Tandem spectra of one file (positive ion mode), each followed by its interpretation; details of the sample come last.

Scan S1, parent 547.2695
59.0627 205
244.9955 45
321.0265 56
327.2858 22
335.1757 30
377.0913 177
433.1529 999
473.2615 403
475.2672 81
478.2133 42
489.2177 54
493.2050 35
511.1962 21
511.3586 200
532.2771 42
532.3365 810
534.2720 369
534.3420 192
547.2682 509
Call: Tentative composition C25H45N2O7P2+. Another ion of the same compound would help confirm this. RT = 2.1 min

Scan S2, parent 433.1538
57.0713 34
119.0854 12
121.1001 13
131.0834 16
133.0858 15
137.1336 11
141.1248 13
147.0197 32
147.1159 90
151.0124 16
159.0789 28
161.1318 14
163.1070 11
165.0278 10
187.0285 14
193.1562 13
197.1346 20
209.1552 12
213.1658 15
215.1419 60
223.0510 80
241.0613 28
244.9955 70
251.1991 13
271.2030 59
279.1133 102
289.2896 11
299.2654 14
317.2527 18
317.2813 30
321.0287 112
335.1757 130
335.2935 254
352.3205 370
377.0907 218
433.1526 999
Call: Losses from the precursor: C4H8 to 377.0907, H3PO4 to 335.1757. Formula: undetermined. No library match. RT = 2.1 min

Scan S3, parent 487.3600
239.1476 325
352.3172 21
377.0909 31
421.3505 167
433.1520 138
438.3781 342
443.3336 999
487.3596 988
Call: Likely formula C25H52O7 ([M+Na]+, ion C25H52NaO7+). Class: Organooxygen compounds. Another ion of the same compound would help confirm this. RT = 2.1 min.
Peaks: m/z 239.1476 C10H23O6+; m/z 421.3505 C23H49O6+ (loss of C2H3NaO); m/z 487.3596 C25H52NaO7+ precursor

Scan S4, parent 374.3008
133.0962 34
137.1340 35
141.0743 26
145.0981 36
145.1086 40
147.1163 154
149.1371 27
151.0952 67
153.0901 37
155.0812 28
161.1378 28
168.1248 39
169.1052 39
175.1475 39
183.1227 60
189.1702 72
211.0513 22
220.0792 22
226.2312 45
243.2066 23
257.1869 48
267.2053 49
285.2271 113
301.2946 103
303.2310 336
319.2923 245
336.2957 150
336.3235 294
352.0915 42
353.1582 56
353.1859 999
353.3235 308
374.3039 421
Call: Tentative composition C22H41NNaO2+. Another ion of the same compound would help confirm this. Some main peaks are unassigned, so the spectrum may be mixed. RT = 2.0 min

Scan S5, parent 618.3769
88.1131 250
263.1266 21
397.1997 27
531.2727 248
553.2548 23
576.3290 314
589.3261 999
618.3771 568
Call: Losses from the precursor: C3H6 to 576.3290. Small ions: 88.1131 C5H14N+. Formula: undetermined. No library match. RT = 2.1 min

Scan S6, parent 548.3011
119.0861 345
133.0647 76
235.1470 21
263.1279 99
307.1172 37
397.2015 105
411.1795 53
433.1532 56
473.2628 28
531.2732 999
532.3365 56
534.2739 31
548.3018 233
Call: Likely formula C33H38O6 ([M+NH4]+, ion C33H42NO6+). RT = 2.1 min.
Peaks: m/z 119.0861 C9H11+; m/z 133.0647 C9H9O+; m/z 263.1279 C15H19O4+; m/z 397.2015 C24H29O5+; m/z 411.1795 C24H27O6+; m/z 531.2732 C33H39O6+ (loss of NH3); m/z 548.3018 C33H42NO6+ precursor

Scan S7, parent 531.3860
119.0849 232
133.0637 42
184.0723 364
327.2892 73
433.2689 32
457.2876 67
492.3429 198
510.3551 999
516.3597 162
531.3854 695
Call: Small ions: 119.0849 C9H11+. Candidate ion formulas, none certain: C27H56NaO8+ (79% of fragment height). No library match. RT = 2.1 min

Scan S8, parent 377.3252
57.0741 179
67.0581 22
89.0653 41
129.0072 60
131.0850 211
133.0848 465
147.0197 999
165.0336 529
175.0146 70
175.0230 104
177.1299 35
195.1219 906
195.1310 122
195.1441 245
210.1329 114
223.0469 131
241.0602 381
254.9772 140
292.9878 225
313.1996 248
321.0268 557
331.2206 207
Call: Likely formula C21H44O5 ([M+H]+, ion C21H45O5+). RT = 2.2 min

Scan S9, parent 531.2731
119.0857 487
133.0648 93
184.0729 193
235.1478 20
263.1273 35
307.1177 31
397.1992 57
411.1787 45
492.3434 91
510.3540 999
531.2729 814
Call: Tentative composition C33H39O6+. Another ion of the same compound would help confirm this. RT = 2.2 min

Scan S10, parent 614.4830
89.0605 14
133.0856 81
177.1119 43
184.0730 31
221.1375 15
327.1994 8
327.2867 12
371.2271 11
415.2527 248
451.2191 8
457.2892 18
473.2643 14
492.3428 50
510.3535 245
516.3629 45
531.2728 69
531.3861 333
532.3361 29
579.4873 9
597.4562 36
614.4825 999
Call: Likely formula C31H64O10 ([M+NH4]+, ion C31H68NO10+). RT = 2.1 min

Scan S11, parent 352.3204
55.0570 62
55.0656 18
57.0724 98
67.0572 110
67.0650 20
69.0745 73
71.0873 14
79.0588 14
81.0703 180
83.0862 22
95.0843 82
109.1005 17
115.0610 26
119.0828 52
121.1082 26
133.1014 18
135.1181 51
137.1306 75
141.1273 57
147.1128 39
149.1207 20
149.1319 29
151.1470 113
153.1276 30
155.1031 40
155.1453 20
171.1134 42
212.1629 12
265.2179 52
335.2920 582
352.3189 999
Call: The ion is C22H42NO2+. A better scan would help confirm this. RT = 2.1 min.
Peaks: m/z 81.0703 C6H9+; m/z 95.0843 C7H11+; m/z 141.1273 C9H17O+; m/z 149.1319 C11H17+; m/z 151.1470 C11H19+; m/z 153.1276 C10H17O+; m/z 265.2179 C17H29O2+ (loss of C5H13N); m/z 335.2920 C22H39O2+ (loss of NH3); m/z 352.3189 C22H42NO2+ precursor

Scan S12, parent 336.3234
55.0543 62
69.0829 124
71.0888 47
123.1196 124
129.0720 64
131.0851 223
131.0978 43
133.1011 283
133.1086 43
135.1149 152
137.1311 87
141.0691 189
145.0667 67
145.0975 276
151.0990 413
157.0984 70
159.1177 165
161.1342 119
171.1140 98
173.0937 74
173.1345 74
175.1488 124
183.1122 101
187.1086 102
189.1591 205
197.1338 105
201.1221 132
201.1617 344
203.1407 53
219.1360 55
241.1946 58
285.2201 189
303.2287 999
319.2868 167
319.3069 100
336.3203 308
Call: Small ions: 133.1011 C10H13+, 131.0851 C10H11+, 55.0543 C4H7+. Formula: undetermined. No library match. RT = 2.0 min

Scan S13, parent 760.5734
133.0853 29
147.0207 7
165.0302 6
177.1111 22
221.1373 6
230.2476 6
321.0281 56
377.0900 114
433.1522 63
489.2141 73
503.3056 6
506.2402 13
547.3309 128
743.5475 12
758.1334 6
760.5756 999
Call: Tentative composition C38H82NO13+. RT = 2.2 min

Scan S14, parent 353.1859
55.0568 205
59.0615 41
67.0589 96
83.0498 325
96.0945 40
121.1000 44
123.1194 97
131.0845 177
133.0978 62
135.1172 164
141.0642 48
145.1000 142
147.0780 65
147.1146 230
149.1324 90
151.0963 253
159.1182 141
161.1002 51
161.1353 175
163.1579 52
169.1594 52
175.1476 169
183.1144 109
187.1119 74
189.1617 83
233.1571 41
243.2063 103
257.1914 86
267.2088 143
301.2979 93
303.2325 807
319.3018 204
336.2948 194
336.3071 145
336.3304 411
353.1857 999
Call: Small ions: 169.1594 C11H21O+, 149.1324 C11H17+, 135.1172 C10H15+, 83.0498 C5H7O+, 59.0615 C2H7N2+. Formula: undetermined. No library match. RT = 2.0 min

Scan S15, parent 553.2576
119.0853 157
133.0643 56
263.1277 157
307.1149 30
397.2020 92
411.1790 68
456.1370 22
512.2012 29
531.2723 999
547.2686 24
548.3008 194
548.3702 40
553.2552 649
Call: Tentative composition C33H38NaO6+. Another ion of the same compound would help confirm this. Some main peaks are unassigned, so the spectrum may be mixed. RT = 2.1 min

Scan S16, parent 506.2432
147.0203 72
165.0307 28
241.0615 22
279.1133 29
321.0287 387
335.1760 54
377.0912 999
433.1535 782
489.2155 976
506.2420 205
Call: Likely formula C23H38O7P2 ([M+NH4]+, ion C23H42NO7P2+). RT = 2.2 min.
Peaks: m/z 147.0203 C5H8O3P+; m/z 321.0287 C11H15O7P2+; m/z 377.0912 C15H23O7P2+; m/z 433.1535 C19H31O7P2+ (loss of C4H11N); m/z 489.2155 C23H39O7P2+ (loss of NH3); m/z 506.2420 C23H42NO7P2+ precursor
Candidates for C23H38O7P2 [M+NH4]+, with the chance of each: CC(C)(C)c1cc(C(C)(C)C)c(OP2OCC3(CO2)COP(=O)(O)OC3)c(C(C)(C)C)c1 (in silico), p=0.18; something else, p=0.82

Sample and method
Sample metadata: run type: pooled QC
Study: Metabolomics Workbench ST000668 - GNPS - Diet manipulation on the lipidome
